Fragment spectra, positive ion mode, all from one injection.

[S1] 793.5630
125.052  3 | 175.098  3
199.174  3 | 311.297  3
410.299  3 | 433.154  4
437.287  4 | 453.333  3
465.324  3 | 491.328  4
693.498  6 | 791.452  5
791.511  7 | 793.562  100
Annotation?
Best ion formula, uncertain: C40H82NaO13+. Another ion of the same compound would help confirm this. Eluted at 7.2 min.

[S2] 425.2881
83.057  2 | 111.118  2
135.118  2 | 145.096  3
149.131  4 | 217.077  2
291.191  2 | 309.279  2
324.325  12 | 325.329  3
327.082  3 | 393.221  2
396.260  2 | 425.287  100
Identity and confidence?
Small ions: 145.096 C6H13N2O2+, 135.118 C10H15+. No formula scored well. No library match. Eluted at 7.3 min.

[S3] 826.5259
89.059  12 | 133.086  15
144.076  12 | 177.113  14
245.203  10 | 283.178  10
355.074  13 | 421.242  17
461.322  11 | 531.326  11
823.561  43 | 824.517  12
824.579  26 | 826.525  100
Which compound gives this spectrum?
Small ions: 133.086 C6H13O3+, 89.059 C4H9O2+. No formula scored well. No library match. Eluted at 7.4 min.

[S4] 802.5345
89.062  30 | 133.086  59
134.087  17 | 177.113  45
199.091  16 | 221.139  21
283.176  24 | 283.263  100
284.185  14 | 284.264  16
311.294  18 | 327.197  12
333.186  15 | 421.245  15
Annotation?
No formula scored well. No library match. Eluted at 7.4 min.

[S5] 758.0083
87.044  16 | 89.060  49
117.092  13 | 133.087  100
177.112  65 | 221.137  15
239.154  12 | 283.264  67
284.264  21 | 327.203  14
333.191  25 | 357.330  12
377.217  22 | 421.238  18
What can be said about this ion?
Small ions: 133.087 C6H13O3+, 117.092 C6H13O2+, 89.060 C4H9O2+, 87.044 C4H7O2+. No formula scored well. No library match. Eluted at 7.4 min.

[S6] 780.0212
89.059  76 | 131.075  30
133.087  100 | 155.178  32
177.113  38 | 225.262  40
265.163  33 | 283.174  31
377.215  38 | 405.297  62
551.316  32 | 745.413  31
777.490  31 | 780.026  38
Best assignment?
Small ions: 133.087 C6H13O3+, 89.059 C4H9O2+. No formula scored well. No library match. Eluted at 7.4 min.

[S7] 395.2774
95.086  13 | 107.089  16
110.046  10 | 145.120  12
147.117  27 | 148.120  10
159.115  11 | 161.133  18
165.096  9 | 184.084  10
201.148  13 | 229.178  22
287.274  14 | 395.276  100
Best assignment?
Small ions: 161.133 C12H17+, 147.117 C11H15+, 95.086 C7H11+. No formula scored well. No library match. Eluted at 7.5 min.

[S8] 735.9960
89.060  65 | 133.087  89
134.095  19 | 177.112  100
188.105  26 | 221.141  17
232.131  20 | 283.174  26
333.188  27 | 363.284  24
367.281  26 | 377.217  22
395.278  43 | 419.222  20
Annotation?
Small ions: 133.087 C6H13O3+, 89.060 C4H9O2+. No formula scored well. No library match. Eluted at 7.5 min.

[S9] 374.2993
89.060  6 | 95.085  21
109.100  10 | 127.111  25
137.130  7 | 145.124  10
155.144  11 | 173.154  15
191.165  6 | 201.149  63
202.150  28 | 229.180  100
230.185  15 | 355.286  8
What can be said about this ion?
Small ions: 173.154 C10H21O2+, 155.144 C10H19O+, 95.085 C7H11+, 89.060 C4H9O2+. No formula scored well. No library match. Eluted at 7.5 min.

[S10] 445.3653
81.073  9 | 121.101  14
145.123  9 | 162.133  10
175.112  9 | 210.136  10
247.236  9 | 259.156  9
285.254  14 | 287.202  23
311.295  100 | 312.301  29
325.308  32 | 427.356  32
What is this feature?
Best ion formula, uncertain: C29H49O3+. A better scan would help confirm this. Eluted at 7.5 min.
Fragment ions: 121.101 C9H13+; 145.123 C8H17O2+; 175.112 C12H15O+; 287.202 C19H27O2+; 311.295 C20H39O2+; 427.356 C29H47O2+

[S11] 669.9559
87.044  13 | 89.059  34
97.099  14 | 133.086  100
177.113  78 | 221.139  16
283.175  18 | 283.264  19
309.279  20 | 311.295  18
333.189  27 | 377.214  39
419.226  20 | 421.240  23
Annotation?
Small ions: 133.086 C6H13O3+, 89.059 C4H9O2+, 87.044 C4H7O2+. No formula scored well. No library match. Eluted at 7.5 min.

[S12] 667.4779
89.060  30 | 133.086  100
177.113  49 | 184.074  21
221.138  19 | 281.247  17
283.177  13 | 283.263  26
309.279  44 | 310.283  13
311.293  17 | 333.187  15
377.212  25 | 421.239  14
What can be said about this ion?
Small ions: 89.060 C4H9O2+. No formula scored well. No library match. Eluted at 7.5 min.

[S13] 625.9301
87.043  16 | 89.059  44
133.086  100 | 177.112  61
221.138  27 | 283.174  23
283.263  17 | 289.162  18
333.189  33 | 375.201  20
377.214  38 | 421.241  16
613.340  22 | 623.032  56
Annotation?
Small ions: 89.059 C4H9O2+, 87.043 C4H7O2+. No formula scored well. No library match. Eluted at 7.5 min.

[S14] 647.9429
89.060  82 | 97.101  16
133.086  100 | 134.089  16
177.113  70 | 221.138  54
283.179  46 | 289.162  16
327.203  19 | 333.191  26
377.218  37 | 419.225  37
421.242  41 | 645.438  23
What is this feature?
Small ions: 97.101 C7H13+, 89.060 C4H9O2+. No formula scored well. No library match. Eluted at 7.5 min.

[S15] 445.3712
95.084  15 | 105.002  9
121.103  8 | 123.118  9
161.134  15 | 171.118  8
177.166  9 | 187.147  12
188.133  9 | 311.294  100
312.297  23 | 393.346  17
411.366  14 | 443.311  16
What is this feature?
Small ions: 171.118 C13H15+, 123.118 C9H15+. No formula scored well. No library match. Eluted at 7.6 min.

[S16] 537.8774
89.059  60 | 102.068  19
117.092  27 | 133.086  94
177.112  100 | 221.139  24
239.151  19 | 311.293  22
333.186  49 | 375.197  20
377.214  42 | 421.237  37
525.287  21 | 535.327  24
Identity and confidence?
Small ions: 133.086 C6H13O3+, 117.092 C6H13O2+, 89.059 C4H9O2+. No formula scored well. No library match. Eluted at 7.6 min.

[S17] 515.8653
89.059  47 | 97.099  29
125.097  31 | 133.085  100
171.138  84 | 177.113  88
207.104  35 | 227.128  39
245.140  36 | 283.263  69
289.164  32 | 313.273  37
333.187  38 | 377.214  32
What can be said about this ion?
Small ions: 125.097 C8H13O+, 89.059 C4H9O2+. No formula scored well. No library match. Eluted at 7.6 min.

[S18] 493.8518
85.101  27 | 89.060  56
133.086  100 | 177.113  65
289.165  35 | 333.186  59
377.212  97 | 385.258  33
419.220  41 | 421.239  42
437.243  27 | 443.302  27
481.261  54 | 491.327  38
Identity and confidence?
Small ions: 133.086 C6H13O3+, 89.060 C4H9O2+, 85.101 C6H13+. No formula scored well. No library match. Eluted at 7.6 min.

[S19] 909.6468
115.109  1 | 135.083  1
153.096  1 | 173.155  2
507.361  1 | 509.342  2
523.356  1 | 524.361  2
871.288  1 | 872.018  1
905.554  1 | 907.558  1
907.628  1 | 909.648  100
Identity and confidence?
Best ion formula, uncertain: C46H94NaO15+. Another ion of the same compound would help confirm this. Eluted at 7.6 min.

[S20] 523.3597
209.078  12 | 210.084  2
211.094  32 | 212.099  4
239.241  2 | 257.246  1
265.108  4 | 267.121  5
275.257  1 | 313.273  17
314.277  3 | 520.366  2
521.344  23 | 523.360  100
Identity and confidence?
Best ion formula, uncertain: C28H52NaO7+. Eluted at 7.7 min.
Fragment ions: 209.078 C9H14NaO4+; 211.094 C9H16NaO4+; 267.121 C12H20NaO5+; 275.257 C16H35O3+; 313.273 C19H37O3+; 523.360 C28H52NaO7+ (precursor)

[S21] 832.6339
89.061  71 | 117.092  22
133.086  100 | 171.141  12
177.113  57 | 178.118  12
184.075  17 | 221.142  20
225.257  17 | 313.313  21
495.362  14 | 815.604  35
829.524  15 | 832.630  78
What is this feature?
Best ion formula, uncertain: C42H90NO14+. Eluted at 7.7 min.
Fragment ions: 89.061 C4H9O2+; 117.092 C6H13O2+; 133.086 C6H13O3+; 177.113 C8H17O4+; 184.075 C12H10NO+; 221.142 C13H19NO2+•; 225.257 C16H33+; 815.604 C42H87O14+; 832.630 C42H90NO14+ (precursor)

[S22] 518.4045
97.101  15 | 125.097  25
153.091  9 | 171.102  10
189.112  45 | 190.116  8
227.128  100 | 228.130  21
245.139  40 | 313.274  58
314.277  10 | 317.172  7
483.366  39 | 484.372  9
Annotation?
Best ion formula, uncertain: C28H56NO7+. Eluted at 7.7 min.
Fragment ions: 97.101 C7H13+; 125.097 C8H13O+; 153.091 C9H13O2+; 171.102 C9H15O3+; 189.112 C9H17O4+; 227.128 C12H19O4+; 245.139 C12H21O5+; 313.274 C19H37O3+; 483.366 C28H51O6+

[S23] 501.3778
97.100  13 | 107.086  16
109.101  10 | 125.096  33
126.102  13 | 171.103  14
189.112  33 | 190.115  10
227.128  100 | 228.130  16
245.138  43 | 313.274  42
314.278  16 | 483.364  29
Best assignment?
Best ion formula, uncertain: C28H53O7+. Eluted at 7.7 min.
Fragment ions: 97.100 C7H13+; 107.086 C8H11+; 109.101 C8H13+; 125.096 C8H13O+; 189.112 C9H17O4+; 227.128 C12H19O4+; 245.138 C12H21O5+; 313.274 C19H37O3+

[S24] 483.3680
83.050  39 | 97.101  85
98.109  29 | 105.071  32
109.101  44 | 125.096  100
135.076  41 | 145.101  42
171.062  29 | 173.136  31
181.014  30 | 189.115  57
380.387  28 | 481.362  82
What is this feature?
Small ions: 145.101 C11H13+, 109.101 C8H13+, 105.071 C8H9+, 97.101 C7H13+, 83.050 C5H7O+. No formula scored well. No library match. Eluted at 7.7 min.

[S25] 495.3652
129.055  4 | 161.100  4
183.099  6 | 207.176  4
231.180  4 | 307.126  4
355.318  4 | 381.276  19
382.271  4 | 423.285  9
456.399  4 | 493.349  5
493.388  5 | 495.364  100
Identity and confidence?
Ion formula C27H52NaO6+; adduct and structure open. Another ion of the same compound would help confirm this. Eluted at 7.8 min.

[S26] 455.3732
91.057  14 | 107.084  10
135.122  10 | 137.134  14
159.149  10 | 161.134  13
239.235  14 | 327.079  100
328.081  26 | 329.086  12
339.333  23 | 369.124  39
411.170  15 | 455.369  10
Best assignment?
No formula scored well. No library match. Eluted at 7.8 min.

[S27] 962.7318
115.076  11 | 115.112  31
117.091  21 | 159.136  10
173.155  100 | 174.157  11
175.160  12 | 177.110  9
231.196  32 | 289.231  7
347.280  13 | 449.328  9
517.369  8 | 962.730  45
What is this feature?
Small ions: 173.155 C10H21O2+, 115.112 C7H15O+. No formula scored well. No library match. Eluted at 7.8 min.

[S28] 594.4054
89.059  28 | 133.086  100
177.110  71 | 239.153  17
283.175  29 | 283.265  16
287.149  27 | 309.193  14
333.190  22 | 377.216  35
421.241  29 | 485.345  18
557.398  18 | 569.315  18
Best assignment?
Small ions: 133.086 C6H13O3+, 89.059 C4H9O2+. No formula scored well. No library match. Eluted at 7.9 min.

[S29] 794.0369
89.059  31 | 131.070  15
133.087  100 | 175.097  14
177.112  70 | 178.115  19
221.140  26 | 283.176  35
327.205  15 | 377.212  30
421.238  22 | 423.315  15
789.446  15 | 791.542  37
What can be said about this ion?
Small ions: 133.087 C6H13O3+, 89.059 C4H9O2+. No formula scored well. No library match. Eluted at 8.0 min.

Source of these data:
Organism or sample type: Homo sapiens
MS platform: maXis
Study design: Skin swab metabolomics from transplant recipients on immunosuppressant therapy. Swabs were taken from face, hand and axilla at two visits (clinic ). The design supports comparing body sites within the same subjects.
Run details: material: hand skin swab; side: Left; method: reverse phase C18, ESI positive, maXis Impact HD; time: clinic visit; extract: methanol 100%; treatment: immunosuppressant therapy after organ transplant; clinical group: transplant recipients, chronic illness
Title: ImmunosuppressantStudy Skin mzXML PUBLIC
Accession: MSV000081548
